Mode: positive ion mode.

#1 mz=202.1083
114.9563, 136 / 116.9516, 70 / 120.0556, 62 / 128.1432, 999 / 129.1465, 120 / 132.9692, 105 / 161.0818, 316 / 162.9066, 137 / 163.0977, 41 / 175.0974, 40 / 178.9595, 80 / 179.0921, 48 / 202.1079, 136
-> Ion formula C10H12N5+; adduct and structure open. This scan alone may not settle the call. Some main peaks are unassigned, so the spectrum may be mixed. Retention 7.4 min.

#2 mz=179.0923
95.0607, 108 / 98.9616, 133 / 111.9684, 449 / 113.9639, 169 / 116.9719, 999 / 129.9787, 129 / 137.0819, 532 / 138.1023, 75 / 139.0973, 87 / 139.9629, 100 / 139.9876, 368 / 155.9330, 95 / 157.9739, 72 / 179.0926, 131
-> Ion formula C8H11N4O+; adduct and structure open. This scan alone may not settle the call. Some main peaks are unassigned, so the spectrum may be mixed. Retention 7.3 min.

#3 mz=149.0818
67.0296, 999 C3H3N2+ (C4H6N2 lost) / 107.0605, 139 C6H7N2+ (CH2N2 lost) / 108.0558, 128 C5H6N3+ (C2H3N lost) / 108.0683, 52 / 108.9043, 43 / 109.0634, 53 / 109.0761, 95 C6H9N2+ (CN2 lost) / 110.0714, 64 C5H8N3+ (C2HN lost) / 110.0839, 89 / 111.0792, 143 / 122.0711, 150 C6H8N3+ (HCN lost) / 149.0818, 351 C7H9N4+ (precursor)
-> Ion C7H9N4+, likely [M+H]+ of C7H8N4; structure open. Retention 7.3 min.
Ranked candidates for C7H8N4 [M+H]+: (2,6-dimethylpyrimidin-4-yl)cyanamide, Cc1cc(NC#N)nc(C)n1, p=0.40 | (4,6-Dimethylpyrimidin-2-yl)cyanamide, Cc1cc(C)nc(NC#N)n1, p=0.14 | 5,7-dimethyl-[1,2,4]triazolo[1,5-a]pyrimidine, Cc1cc(C)n2ncnc2n1, p=0.10 | other, p=0.36

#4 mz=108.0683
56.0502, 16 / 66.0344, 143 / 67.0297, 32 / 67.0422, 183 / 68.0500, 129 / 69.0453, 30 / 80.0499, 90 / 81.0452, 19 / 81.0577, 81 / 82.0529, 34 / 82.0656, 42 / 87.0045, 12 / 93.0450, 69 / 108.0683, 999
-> Precursor loses HCN to 81.0577. Small ions: 93.0450 C5H5N2+, 81.0452 C4H5N2+, 80.0499 C5H6N+. Formula: undetermined. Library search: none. Retention 7.4 min.

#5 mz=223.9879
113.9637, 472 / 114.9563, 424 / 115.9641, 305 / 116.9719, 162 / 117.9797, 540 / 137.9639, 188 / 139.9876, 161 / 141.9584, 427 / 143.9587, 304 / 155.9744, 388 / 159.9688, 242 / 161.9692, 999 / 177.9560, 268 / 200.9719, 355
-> Reads as inorganic or metal-containing ion. Retention 7.4 min.

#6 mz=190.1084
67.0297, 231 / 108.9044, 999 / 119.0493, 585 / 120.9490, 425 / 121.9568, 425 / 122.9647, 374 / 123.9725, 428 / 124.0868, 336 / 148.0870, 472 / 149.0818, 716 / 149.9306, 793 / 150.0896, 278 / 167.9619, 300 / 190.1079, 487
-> Ion formula C9H12N5+; adduct and structure open. This scan alone may not settle the call. Retention 7.3 min.

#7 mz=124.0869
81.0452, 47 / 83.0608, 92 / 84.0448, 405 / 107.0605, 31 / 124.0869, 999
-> Ion formula C6H10N3+; adduct and structure open. Retention 7.3 min.

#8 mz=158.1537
57.0705, 87 C4H9+ / 59.0610, 33 / 71.0609, 24 / 72.0813, 61 C4H10N+ (C5H10O lost) / 86.0969, 26 C5H12N+ (C4H8O lost) / 87.0556, 148 / 90.9769, 208 / 100.0760, 40 C5H10NO+ (C4H10 lost) / 100.1123, 24 C6H14N+ (C3H6O lost) / 102.0915, 399 C5H12NO+ (C4H8 lost) / 103.0947, 33 / 112.1121, 69 C7H14N+ (C2H6O lost) / 136.0503, 32 / 158.1536, 999 C9H20NO+ (precursor)
-> Ion C9H20NO+, likely [M+H]+ of C9H19NO; structure open. This scan alone may not settle the call. Retention 7.3 min.

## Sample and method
Source: Homo sapiens
MS platform: Q Exactive
Material: blood plasma
Project: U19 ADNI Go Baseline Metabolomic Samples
